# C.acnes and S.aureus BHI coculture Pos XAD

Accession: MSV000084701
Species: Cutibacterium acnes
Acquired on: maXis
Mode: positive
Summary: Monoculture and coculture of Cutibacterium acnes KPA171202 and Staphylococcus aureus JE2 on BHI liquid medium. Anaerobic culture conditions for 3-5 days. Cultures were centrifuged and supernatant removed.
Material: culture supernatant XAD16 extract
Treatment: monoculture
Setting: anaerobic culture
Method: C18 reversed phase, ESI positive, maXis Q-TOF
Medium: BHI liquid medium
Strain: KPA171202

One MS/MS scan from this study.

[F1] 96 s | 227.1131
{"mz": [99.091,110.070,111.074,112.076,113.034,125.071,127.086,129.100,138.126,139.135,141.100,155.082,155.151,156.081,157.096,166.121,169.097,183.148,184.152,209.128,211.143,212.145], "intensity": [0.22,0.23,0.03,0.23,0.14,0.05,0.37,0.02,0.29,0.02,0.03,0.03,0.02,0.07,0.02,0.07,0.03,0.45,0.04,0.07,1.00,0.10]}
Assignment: Best ion formula, uncertain: C9H15N4O3+. This spectrum alone may not be enough to confirm it. Much of the strong signal is not assigned to this ion.
